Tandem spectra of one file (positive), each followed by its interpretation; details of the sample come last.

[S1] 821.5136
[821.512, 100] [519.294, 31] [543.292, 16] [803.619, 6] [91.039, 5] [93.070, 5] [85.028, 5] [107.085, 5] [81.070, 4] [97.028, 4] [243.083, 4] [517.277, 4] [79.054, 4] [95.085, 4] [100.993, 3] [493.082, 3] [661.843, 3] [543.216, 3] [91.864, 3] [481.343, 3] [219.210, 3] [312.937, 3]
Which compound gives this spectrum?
Low-mass fragments fit 107.085 C8H11+, 95.085 C7H11+, 93.070 C7H9+, 91.039 C3H7O3+, 85.028 C4H5O2+, 81.070 C6H9+, 79.054 C6H7+. No confident formula. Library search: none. Retention 579 s.

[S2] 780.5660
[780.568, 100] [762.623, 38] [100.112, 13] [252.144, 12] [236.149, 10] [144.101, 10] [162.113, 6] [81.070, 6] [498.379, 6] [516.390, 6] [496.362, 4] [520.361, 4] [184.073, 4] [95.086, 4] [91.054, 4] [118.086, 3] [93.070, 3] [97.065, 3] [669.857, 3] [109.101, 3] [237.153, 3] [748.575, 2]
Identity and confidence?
Low-mass fragments fit 162.113 C7H16NO3+, 118.086 C5H12NO2+, 109.101 C8H13+, 100.112 C6H14N+, 97.065 C6H9O+, 95.086 C7H11+, 93.070 C7H9+, 91.054 C7H7+, 81.070 C6H9+. No confident formula. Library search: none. Retention 584 s.

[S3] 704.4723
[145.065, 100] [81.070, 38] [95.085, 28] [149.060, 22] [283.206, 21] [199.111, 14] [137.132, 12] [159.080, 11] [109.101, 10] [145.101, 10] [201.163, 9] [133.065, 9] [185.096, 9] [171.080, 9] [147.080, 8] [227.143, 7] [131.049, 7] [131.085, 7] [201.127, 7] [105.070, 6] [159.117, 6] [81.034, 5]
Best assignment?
Formula candidates: C40H66NO9+ (score 0.72, explains 100%). The first would be C40H65NO9 as [M+H]+. Assuming C40H66NO9+: assigned ions: 283.206 C20H27O+, 227.143 C16H19O+, 201.163 C15H21+, 201.127 C14H17O+, 199.111 C14H15O+, 185.096 C13H13O+, 171.080 C12H11O+, 159.117 C12H15+, 159.080 C11H11O+, 149.060 C9H9O2+, 147.080 C10H11O+, 145.101 C11H13+, 145.065 C10H9O+, 137.132 C10H17+, 133.065 C9H9O+, 131.085 C10H11+, 131.049 C9H7O+, 109.101 C8H13+, 105.070 C8H9+, 95.085 C7H11+, 81.070 C6H9+, 81.034 C5H5O+. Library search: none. Retention 591 s.

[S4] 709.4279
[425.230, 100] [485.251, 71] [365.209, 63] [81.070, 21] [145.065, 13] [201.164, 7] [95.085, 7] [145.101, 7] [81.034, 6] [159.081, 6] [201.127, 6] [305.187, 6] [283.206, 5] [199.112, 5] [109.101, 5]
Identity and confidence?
Low-mass fragments fit 145.101 C11H13+, 95.085 C7H11+, 81.070 C6H9+, 81.034 C5H5O+. Formula candidates: C35H66O12P+ (score 0.27, explains 100%); C40H62NaO9+ (score 0.10, explains 100%). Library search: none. Retention 592 s.

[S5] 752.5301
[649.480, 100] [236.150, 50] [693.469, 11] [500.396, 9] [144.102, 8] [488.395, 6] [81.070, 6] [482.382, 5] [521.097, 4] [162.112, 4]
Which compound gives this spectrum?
Low-mass fragments fit 144.102 C7H14NO2+, 81.070 C6H9+. No confident formula. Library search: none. Retention 593 s.

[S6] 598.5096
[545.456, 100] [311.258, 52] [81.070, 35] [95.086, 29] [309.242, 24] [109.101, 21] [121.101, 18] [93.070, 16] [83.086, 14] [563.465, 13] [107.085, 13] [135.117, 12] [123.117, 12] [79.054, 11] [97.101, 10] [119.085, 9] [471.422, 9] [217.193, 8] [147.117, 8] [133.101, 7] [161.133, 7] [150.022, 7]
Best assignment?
Low-mass fragments fit 161.133 C12H17+, 147.117 C11H15+, 135.117 C10H15+, 133.101 C10H13+, 123.117 C9H15+, 121.101 C9H13+, 119.085 C9H11+, 109.101 C8H13+, 107.085 C8H11+, 97.101 C7H13+, 95.086 C7H11+, 93.070 C7H9+, 83.086 C6H11+, 81.070 C6H9+, 79.054 C6H7+. No confident formula. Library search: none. Retention 593 s.

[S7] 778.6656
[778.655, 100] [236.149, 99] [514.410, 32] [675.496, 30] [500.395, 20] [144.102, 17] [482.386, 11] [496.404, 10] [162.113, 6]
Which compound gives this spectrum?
Low-mass fragments fit 162.113 C7H16NO3+, 144.102 C7H14NO2+. No confident formula. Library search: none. Retention 597 s.

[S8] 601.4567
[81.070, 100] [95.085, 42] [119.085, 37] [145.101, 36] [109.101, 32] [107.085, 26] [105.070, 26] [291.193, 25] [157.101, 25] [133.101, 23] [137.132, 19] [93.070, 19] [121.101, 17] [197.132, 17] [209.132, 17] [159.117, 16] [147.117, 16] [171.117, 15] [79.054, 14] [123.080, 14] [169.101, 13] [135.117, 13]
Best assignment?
Formula candidates: C36H61N2O5+ (score 0.64, explains 100%). Assuming C36H61N2O5+: assigned ions: 291.193 C13H27N2O5+, 209.132 C16H17+, 197.132 C15H17+, 171.117 C13H15+, 169.101 C13H13+, 159.117 C12H15+, 157.101 C12H13+, 147.117 C11H15+, 145.101 C11H13+, 137.132 C10H17+, 135.117 C10H15+, 133.101 C10H13+, 123.080 C8H11O+, 121.101 C9H13+, 119.085 C9H11+, 109.101 C8H13+, 107.085 C8H11+, 105.070 C8H9+, 95.085 C7H11+, 93.070 C7H9+, 81.070 C6H9+, 79.054 C6H7+. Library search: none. Retention 603 s.

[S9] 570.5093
[447.419, 100] [95.085, 52][C7H11+] [81.070, 36][C6H9+] [109.101, 36][C8H13+] [429.409, 25] [411.397, 20] [135.117, 19][C10H15+] [121.101, 19][C9H13+] [83.086, 19][C6H11+] [123.117, 15][C9H15+] [97.101, 15][C7H13+] [93.070, 12][C7H9+] [107.085, 11][C8H11+] [149.132, 9][C11H17+] [111.117, 8][C8H15+] [137.132, 7][C10H17+] [85.065, 5][C5H9O+] [79.054, 5][C6H7+] [97.065, 5][C6H9O+] [89.060, 4] [91.054, 4][C7H7+]
What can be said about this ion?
Tentative composition C34H68NO5+. This ion alone may not settle the call. (p = 0.77). Retention 609 s.

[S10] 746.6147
[283.175, 100][C12H27O7+] [89.060, 62] [145.086, 39][C7H13O3+] [447.419, 37] [177.112, 36] [95.085, 14][C7H11+] [81.070, 13][C6H9+] [143.070, 12][C7H11O3+] [109.101, 10][C8H13+] [251.148, 8][C11H23O6+] [429.410, 8] [460.398, 8][C26H54NO5+] [411.398, 6] [83.086, 6][C6H11+] [113.060, 5][C6H9O2+] [135.117, 5][C10H15+] [265.164, 5][C12H25O6+] [163.096, 5][C7H15O4+] [121.101, 4][C9H13+] [184.073, 4] [97.101, 4][C7H13+] [127.075, 4][C7H11O2+]
What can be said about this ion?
Tentative composition C42H84NO9+. (p = 0.63). Retention 612 s.

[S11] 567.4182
[133.065, 100][C9H9O+] [81.070, 55][C6H9+] [203.143, 37][C14H19O+] [119.085, 30][C9H11+] [157.101, 23][C12H13+] [145.101, 21][C11H13+] [105.070, 18][C8H9+] [133.101, 17][C10H13+] [159.117, 16][C12H15+] [197.133, 15][C15H17+] [95.085, 15][C7H11+] [209.133, 14][C16H17+] [139.112, 13][C9H15O+] [107.086, 13][C8H11+] [185.132, 12][C14H17+] [171.117, 12][C13H15+] [169.101, 12][C13H13+] [121.101, 12][C9H13+] [211.148, 12][C16H19+] [183.117, 12][C14H15+] [93.070, 12][C7H9+] [131.085, 11][C10H11+]
Best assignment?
Tentatively 4'-hydroxyechinenone, CC(C=CC=C(C)C=CC1=C(C)C(=O)CCC1(C)C)=CC=CC=C(C)C=CC=C(C)C=CC1=C(C)C(O)CCC1(C)C or a related isomer (C40H54O2, [M+H]+). Likely class: Prenol lipids. (p = 0.51). Retention 616 s.
Possible structures for C40H54O2 [M+H]+ (probability): 3'-Hydroxyechinenone, CC(C=CC=C(C)C=CC1=C(C)CC(O)CC1(C)C)=CC=CC=C(C)C=CC=C(C)C=CC1=C(C)C(=O)CCC1(C)C: 17% | 4'-hydroxyechinenone, CC(C=CC=C(C)C=CC1=C(C)C(=O)CCC1(C)C)=CC=CC=C(C)C=CC=C(C)C=CC1=C(C)C(O)CCC1(C)C: 10% | CC(C=CC=C(C)C=CC1=C(C)C(=O)CCC1(C)C)=CC=CC=C(C)C=CC=C(C)C=CC1=C(C)CCC(O)C1(C)C: 4% | none of these: 69%

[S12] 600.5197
[547.472, 100][C35H63O4+ loss of 2 H2O + NH3] [313.273, 94][C19H37O3+] [309.242, 34][C19H33O3+] [95.086, 32][C7H11+] [81.070, 25][C6H9+] [109.101, 19][C8H13+] [85.101, 11][C6H13+] [123.117, 10][C9H15+] [83.086, 9][C6H11+] [235.206, 8][C16H27O+] [217.195, 6][C16H25+] [93.070, 6][C7H9+] [105.070, 5][C8H9+] [107.085, 5][C8H11+] [97.101, 5][C7H13+] [91.055, 5][C7H7+] [137.132, 4][C10H17+] [161.132, 4][C12H17+]
Best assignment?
Tentative composition C35H70NO6+. Retention 627 s.

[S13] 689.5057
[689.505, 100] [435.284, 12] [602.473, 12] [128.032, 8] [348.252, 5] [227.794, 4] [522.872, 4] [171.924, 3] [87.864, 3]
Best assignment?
Composition C38H70N2NaO7+; not identified further. This scan alone may not settle the call. Retention 636 s.

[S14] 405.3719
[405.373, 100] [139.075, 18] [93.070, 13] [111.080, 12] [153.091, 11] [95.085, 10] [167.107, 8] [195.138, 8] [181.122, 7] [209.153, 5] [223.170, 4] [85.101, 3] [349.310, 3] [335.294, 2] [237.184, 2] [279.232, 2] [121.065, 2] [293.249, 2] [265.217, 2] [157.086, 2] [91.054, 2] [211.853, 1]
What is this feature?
Mass differences fit C4H8 to 349.310. Formula candidates: C27H49O2+ (score 0.88, explains 97%). Assuming C27H49O2+: peaks explained: 349.310 C23H41O2+, 335.294 C22H39O2+, 293.249 C19H33O2+, 279.232 C18H31O2+, 265.217 C17H29O2+, 237.184 C15H25O2+, 223.170 C14H23O2+, 209.153 C13H21O2+, 195.138 C12H19O2+, 181.122 C11H17O2+, 167.107 C10H15O2+, 153.091 C9H13O2+, 139.075 C8H11O2+, 121.065 C8H9O+, 111.080 C7H11O+, 95.085 C7H11+, 93.070 C7H9+, 91.054 C7H7+, 85.101 C6H13+. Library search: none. Retention 638 s.

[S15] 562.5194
[282.279, 100][C18H36NO+] [97.101, 25][C7H13+] [265.253, 20][C18H33O+] [83.086, 19][C6H11+] [135.116, 17][C10H15+] [95.085, 16][C7H11+] [81.070, 15][C6H9+] [300.290, 14][C18H38NO2+] [247.242, 14][C18H31+] [109.101, 12][C8H13+] [93.070, 11][C7H9+] [107.085, 11][C8H11+] [263.236, 10][C18H31O+] [149.133, 9][C11H17+] [111.117, 8][C8H15+] [121.101, 7][C9H13+] [123.117, 7][C9H15+] [100.076, 7][C5H10NO+] [205.246, 6] [89.906, 6] [79.014, 6] [97.065, 5][C6H9O+]
Annotation?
Tentative composition C36H68NO3+. (p = 0.74). Retention 647 s.

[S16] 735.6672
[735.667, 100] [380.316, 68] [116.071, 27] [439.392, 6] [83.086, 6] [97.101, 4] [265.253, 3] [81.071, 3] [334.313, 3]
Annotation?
Low-mass fragments fit 116.071 C5H10NO2+, 97.101 C7H13+, 83.086 C6H11+. No confident formula. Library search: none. Retention 653 s.

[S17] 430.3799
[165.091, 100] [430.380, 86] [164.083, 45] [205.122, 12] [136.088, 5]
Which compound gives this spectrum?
No confident formula. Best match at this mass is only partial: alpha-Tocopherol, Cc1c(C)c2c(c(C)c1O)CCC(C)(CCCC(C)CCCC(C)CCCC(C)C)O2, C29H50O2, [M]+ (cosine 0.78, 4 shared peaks). Retention 661 s.

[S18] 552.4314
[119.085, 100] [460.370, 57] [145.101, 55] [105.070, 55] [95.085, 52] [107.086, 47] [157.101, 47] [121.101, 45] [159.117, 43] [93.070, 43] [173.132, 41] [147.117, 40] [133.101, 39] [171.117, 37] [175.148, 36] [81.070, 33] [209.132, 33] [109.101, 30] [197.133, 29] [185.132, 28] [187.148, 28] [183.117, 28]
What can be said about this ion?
Low-mass fragments fit 173.132 C13H17+, 171.117 C13H15+, 159.117 C12H15+, 157.101 C12H13+, 147.117 C11H15+, 145.101 C11H13+, 133.101 C10H13+, 121.101 C9H13+, 119.085 C9H11+, 109.101 C8H13+, 107.086 C8H11+, 105.070 C8H9+, 95.085 C7H11+, 93.070 C7H9+, 81.070 C6H9+. Formula candidates: C38H54N3+ (score 0.14, explains 100%). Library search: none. Retention 676 s.

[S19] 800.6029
[104.107, 100][C5H14NO+] [800.603, 73][C48H82NO8+ precursor] [132.102, 25][C6H14NO2+] [86.096, 5][C5H12N+]
Best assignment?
Tentative composition C48H82NO8+. Retention 677 s.

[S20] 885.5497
[547.233, 100][C33H31N4O4+] [607.254, 68][C35H35N4O6+] [606.251, 16] [885.546, 15][C55H73N4O6+ precursor] [473.197, 6] [474.207, 5][C32H28NO3+] [579.253, 4]
What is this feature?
Tentatively Pheophytin-b, C=Cc1c(C)c2cc3nc(c4c5[nH]c(cc6nc(cc1[nH]2)C(C=O)=C6CC)c(C)c5C(=O)C4C(=O)OC)C(CCC(=O)OCC=C(C)CCCC(C)CCCC(C)CCCC(C)C)C3C or a related isomer (C55H72N4O6, [M+H]+). Likely class: Tetrapyrroles and derivatives. (p = 0.66). Retention 680 s.
Possible structures for C55H72N4O6 [M+H]+ (probability): Pheophytin-b, C=Cc1c(C)c2cc3nc(c4c5[nH]c(cc6nc(cc1[nH]2)C(C=O)=C6CC)c(C)c5C(=O)C4C(=O)OC)C(CCC(=O)OCC=C(C)CCCC(C)CCCC(C)CCCC(C)C)C3C: 66% | none of these: 34%

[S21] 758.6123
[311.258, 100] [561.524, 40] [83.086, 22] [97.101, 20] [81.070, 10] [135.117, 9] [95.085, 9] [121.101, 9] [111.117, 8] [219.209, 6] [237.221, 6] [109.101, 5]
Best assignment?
Formula candidates: C43H84NO9+ (score 0.52, explains 96%). The first would be C43H83NO9 as [M+H]+. Assuming C43H84NO9+: fragment formulas: 561.524 C37H69O3+, 311.258 C19H35O3+, 237.221 C16H29O+, 135.117 C10H15+, 121.101 C9H13+, 111.117 C8H15+, 109.101 C8H13+, 97.101 C7H13+, 95.085 C7H11+, 83.086 C6H11+, 81.070 C6H9+. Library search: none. Retention 699 s.

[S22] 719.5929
[130.050, 100][C5H8NO3+] [84.045, 45][C4H6NO+] [129.066, 38][C5H9N2O2+] [147.076, 24][C5H11N2O3+] [291.268, 20][C20H35O+] [437.336, 17][C25H45N2O4+] [101.071, 15][C4H9N2O+] [83.060, 11][C4H7N2+] [455.347, 11][C25H47N2O5+] [326.306, 10][C20H40NO2+] [420.310, 10][C25H42NO4+] [308.295, 8][C20H38NO+] [109.101, 7][C8H13+] [81.070, 7][C6H9+] [95.085, 7][C7H11+] [419.326, 5][C25H43N2O3+] [121.101, 5][C9H13+] [378.299, 4][C23H40NO3+] [273.258, 4][C20H33+] [102.055, 4][C4H8NO2+]
Annotation?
Tentative composition C43H79N2O6+. (p = 0.69). Retention 710 s.
Possible structures for C43H78N2O6 [M+H]+ (probability): CCCCCCCCC=CCCCCCCCC(=O)OC(CCCCCCCC=CCCCCCCCC)CC(=O)NC(CCC(N)=O)C(=O)O (in silico): 11% | CCCCCCCCC=CCCCCCCCC(=O)OC(C=CCCCCCCCC)CCCCCCCCC(=O)NC(CCC(N)=O)C(=O)O (in silico): 3% | CCCCCCC=CCCCCCCCC(=O)OC(CCCC=CCCCCCCCC)CCCCCCCC(=O)NC(CCC(N)=O)C(=O)O (in silico): 3% | none of these: 83%

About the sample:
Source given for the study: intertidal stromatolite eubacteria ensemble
Mass spectrometer: Q Exactive
Preparation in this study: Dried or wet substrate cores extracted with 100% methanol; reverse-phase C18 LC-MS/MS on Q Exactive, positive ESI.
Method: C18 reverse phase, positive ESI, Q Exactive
Extract: methanol (100%)
Core depth: top
Material: stromatolite substrate core
Title: South African (Nov 2018) and San Diego (Jan 2019) stromatolites tissue/substrate only ESI+
